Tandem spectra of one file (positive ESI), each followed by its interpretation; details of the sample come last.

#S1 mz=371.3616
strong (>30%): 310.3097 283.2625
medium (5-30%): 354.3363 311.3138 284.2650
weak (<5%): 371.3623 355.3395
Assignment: C22H47N2O2+; most likely C22H46N2O2 as [M+H]+. No structure assigned. RT = 8.4 min.
Annotated peaks: 371.3623 C22H47N2O2+ (precursor); 354.3363 C22H44NO2+ loss of NH3; 310.3097 C20H40NO+ loss of C2H7NO; 283.2625 C18H35O2+ loss of C4H12N2
Ranked candidates for C22H46N2O2 [M+H]+: 0.30 N-[2-(2-hydroxyethylamino)ethyl]octadecanamide, CCCCCCCCCCCCCCCCCC(=O)NCCNCCO; 0.03 N-(2-aminoethyl)-N-(2-hydroxyethyl)octadecanamide, CCCCCCCCCCCCCCCCCC(=O)N(CCN)CCO; 0.67 something else

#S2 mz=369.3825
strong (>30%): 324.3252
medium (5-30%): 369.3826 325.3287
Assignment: Likely Stearamidopropyl dimethylamine, CCCCCCCCCCCCCCCCCC(=O)NCCCN(C)C or a close isomer (C23H48N2O, [M+H]+). Class: Fatty Acyls. RT = 8.6 min.
Annotated peaks: 369.3826 C23H49N2O+ (precursor); 324.3252 C21H42NO+ loss of C2H7N
Ranked candidates for C23H48N2O [M+H]+: 0.80 Stearamidopropyl dimethylamine, CCCCCCCCCCCCCCCCCC(=O)NCCCN(C)C; 0.20 something else

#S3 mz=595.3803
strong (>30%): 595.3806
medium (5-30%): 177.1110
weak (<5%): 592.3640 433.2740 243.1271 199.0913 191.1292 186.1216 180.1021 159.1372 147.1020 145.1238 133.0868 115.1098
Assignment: Likely CC(C)CCC(O)C(C)C1C(OC2OC(CO)C(O)C(O)C2O)CC2C3CC=C4CC(O)CCC4(C)C3CC(=O)C21C or a close isomer (C33H54O9, [M+H]+). This scan alone may not settle the call. RT = 8.4 min.
Annotated peaks: 595.3806 C33H55O9+ (precursor); 191.1292 C9H19O4+; 159.1372 C9H19O2+; 147.1020 C7H15O3+; 145.1238 C8H17O2+; 115.1098 C7H15O+
Ranked candidates for C33H54O9 [M+H]+: 0.72 CC(C)CCC(O)C(C)C1C(OC2OC(CO)C(O)C(O)C2O)CC2C3CC=C4CC(O)CCC4(C)C3CC(=O)C21C; 0.28 something else

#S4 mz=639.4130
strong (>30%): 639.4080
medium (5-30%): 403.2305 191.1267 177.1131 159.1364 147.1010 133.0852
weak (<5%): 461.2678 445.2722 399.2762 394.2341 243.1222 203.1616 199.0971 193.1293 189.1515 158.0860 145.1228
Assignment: Tentatively Nonoxynol-9, CCCCCCCCCc1ccc(OCCOCCOCCOCCOCCOCCOCCOCCOCCO)cc1 or a related isomer (C33H60O10, [M+Na]+). This scan alone may not settle the call. RT = 8.4 min.
Annotated peaks: 639.4080 C33H60NaO10+ (precursor); 461.2678 C21H42NaO9+ loss of C12H18O; 445.2722 C21H42NaO8+ loss of C12H18O2; 199.0971 C10H15O4+; 191.1267 C9H19O4+; 159.1364 C9H19O2+; 147.1010 C7H15O3+; 145.1228 C8H17O2+
Ranked candidates for C33H60O10 [M+Na]+: 0.32 Nonoxynol-9, CCCCCCCCCc1ccc(OCCOCCOCCOCCOCCOCCOCCOCCOCCO)cc1; 0.04 CCCCCCCCCc1ccccc1OCCOCCOCCOCCOCCOCCOCCOCCOCCO; 0.64 something else

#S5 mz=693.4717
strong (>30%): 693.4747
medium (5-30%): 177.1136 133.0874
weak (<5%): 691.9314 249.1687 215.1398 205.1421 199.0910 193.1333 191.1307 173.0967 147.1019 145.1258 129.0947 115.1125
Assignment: C34H70NaO12+; most likely C34H70O12 as [M+Na]+. No structure assigned. Another ion of the same compound would help confirm this. RT = 8.6 min.
Annotated peaks: 693.4747 C34H70NaO12+ (precursor); 249.1687 C12H25O5+; 205.1421 C10H21O4+; 173.0967 C12H13O+; 147.1019 C7H15O3+; 115.1125 C7H15O+

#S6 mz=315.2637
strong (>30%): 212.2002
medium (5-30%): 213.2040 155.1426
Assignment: Tentatively 2-[3-(decanoylamino)propyl-dimethylazaniumyl]acetate, CCCCCCCCCC(=O)NCCC[N+](C)(C)CC(=O)[O-] (C17H34N2O3, [M+H]+). RT = 5.5 min.
Annotated peaks: 212.2002 C13H26NO+ loss of C4H9NO2; 155.1426 C10H19O+ loss of C7H16N2O2
Ranked candidates for C17H34N2O3 [M+H]+: 0.54 2-[3-(decanoylamino)propyl-dimethylazaniumyl]acetate, CCCCCCCCCC(=O)NCCC[N+](C)(C)CC(=O)[O-]; 0.46 something else

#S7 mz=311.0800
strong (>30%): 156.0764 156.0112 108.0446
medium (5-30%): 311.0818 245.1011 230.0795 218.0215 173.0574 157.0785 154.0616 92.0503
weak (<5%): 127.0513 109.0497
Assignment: Likely Sulfadimethoxine, COc1cc(NS(=O)(=O)c2ccc(N)cc2)nc(OC)n1 (C12H14N4O4S, [M+H]+). Class: Benzene and substituted derivatives. RT = 4.8 min.
Annotated peaks: 311.0818 C12H15N4O4S+ (precursor); 245.1011 C12H13N4O2+ loss of H2O2S; 173.0574 C6H9N2O4+ loss of C6H6N2S; 156.0764 C6H10N3O2+ (piece *Nc1cc(OC)nc(OC)n1); 156.0112 C6H6NO2S+ (piece *S(=O)(=O)c1ccc(N)cc1); 154.0616 C6H8N3O2+ (piece *Nc1cc(OC)nc(OC)n1); 127.0513 C5H7N2O2+ loss of C7H8N2O2S; 108.0446 C6H6NO+; 92.0503 C6H6N+ (piece *c1ccc(N)cc1)
Ranked candidates for C12H14N4O4S [M+H]+: 0.79 Sulfadimethoxine, COc1cc(NS(=O)(=O)c2ccc(N)cc2)nc(OC)n1; 0.09 sulphamoprine, COc1cc(OC)nc(NS(=O)(=O)c2ccc(N)cc2)n1; 0.05 Sulfadoxine, COc1ncnc(NS(=O)(=O)c2ccc(N)cc2)c1OC; 0.07 something else

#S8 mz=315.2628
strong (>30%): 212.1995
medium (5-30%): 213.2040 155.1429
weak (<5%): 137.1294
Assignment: Tentatively 2-[3-(decanoylamino)propyl-dimethylazaniumyl]acetate, CCCCCCCCCC(=O)NCCC[N+](C)(C)CC(=O)[O-] (C17H34N2O3, [M+H]+). RT = 5.5 min.
Annotated peaks: 212.1995 C13H26NO+ loss of C4H9NO2; 155.1429 C10H19O+ loss of C7H16N2O2
Ranked candidates for C17H34N2O3 [M+H]+: 0.54 2-[3-(decanoylamino)propyl-dimethylazaniumyl]acetate, CCCCCCCCCC(=O)NCCC[N+](C)(C)CC(=O)[O-]; 0.46 something else

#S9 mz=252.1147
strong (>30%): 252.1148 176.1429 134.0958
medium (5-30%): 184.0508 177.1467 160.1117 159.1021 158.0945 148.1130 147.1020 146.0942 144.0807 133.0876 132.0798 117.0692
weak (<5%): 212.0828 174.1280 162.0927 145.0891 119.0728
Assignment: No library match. Tentative formulas, best first: C14H19ClNO+ (score 0.26, explains 81%). RT = 14.2 min

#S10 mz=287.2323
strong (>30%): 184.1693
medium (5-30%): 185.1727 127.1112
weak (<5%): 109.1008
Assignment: Likely carboxymethyl-dimethyl-[3-(octanoylamino)propyl]azanium, CCCCCCCC(=O)NCCC[N+](C)(C)CC(=O)[O-] (C15H30N2O3, [M+H]+). RT = 4.6 min.
Annotated peaks: 184.1693 C11H22NO+ (piece *CCCNC(=O)CCCCCCC); 127.1112 C8H15O+ (piece *C(=O)CCCCCCC); 109.1008 C8H13+ loss of C7H18N2O3
Ranked candidates for C15H30N2O3 [M+H]+: 0.82 carboxymethyl-dimethyl-[3-(octanoylamino)propyl]azanium, CCCCCCCC(=O)NCCC[N+](C)(C)CC(=O)[O-]; 0.18 something else

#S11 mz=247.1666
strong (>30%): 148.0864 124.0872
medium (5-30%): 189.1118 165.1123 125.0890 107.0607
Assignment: Ion formula probably C12H19N6+. RT = 14.3 min.
Annotated peaks: 189.1118 C10H13N4+ loss of C2H6N2; 165.1123 C8H13N4+ loss of C4H6N2; 148.0864 C8H10N3+ loss of C4H9N3; 124.0872 C6H10N3+ loss of C6H9N3; 107.0607 C6H7N2+ loss of C6H12N4

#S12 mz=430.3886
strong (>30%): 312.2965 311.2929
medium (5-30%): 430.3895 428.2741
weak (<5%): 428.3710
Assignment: Tentatively bis(2-hydroxyethyl)-methyl-(2-octadecanoyloxyethyl)azanium, CCCCCCCCCCCCCCCCCC(=O)OCC[N+](C)(CCO)CCO or a related isomer (C25H52NO4, [M]+). RT = 9.0 min.
Annotated peaks: 430.3895 C25H52NO4+ (precursor); 311.2929 C20H39O2+ loss of C5H13NO2
Ranked candidates: 0.62 bis(2-hydroxyethyl)-methyl-(2-octadecanoyloxyethyl)azanium, CCCCCCCCCCCCCCCCCC(=O)OCC[N+](C)(CCO)CCO as [M]+; 0.04 2-(2-prop-2-enoxyethoxy)ethyl octadecanoate, C=CCOCCOCCOC(=O)CCCCCCCCCCCCCCCCC as [M+NH4]+; 0.03 2-[2-[2-(methylamino)ethoxy]ethoxy]ethyl octadecanoate, CCCCCCCCCCCCCCCCCC(=O)OCCOCCOCCNC as [M+H]+; 0.31 something else

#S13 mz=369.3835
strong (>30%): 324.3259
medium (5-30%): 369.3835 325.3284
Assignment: Likely Stearamidopropyl dimethylamine, CCCCCCCCCCCCCCCCCC(=O)NCCCN(C)C or a close isomer (C23H48N2O, [M+H]+). Class: Fatty Acyls. RT = 8.7 min.
Annotated peaks: 369.3835 C23H49N2O+ (precursor); 324.3259 C21H42NO+ loss of C2H7N
Ranked candidates for C23H48N2O [M+H]+: 0.80 Stearamidopropyl dimethylamine, CCCCCCCCCCCCCCCCCC(=O)NCCCN(C)C; 0.20 something else

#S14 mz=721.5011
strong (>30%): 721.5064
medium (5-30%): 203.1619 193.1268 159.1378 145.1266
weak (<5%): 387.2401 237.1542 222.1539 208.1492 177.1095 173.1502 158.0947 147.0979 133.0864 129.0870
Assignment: Ion formula probably C36H74NaO12+. Another ion of the same compound would help confirm this. RT = 9.5 min

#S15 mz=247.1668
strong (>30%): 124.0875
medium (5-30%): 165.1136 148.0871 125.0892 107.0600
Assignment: Ion formula probably C12H19N6+. RT = 14.3 min.
Annotated peaks: 165.1136 C8H13N4+ loss of C4H6N2; 148.0871 C8H10N3+ loss of C4H9N3; 124.0875 C6H10N3+ loss of C6H9N3; 107.0600 C6H7N2+ loss of C6H12N4

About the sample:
Source given for the study: Homo sapiens
Acquired on: maXis
Material: child mattress dust
Health: no asthma
Study: Mattress Dust
Accession: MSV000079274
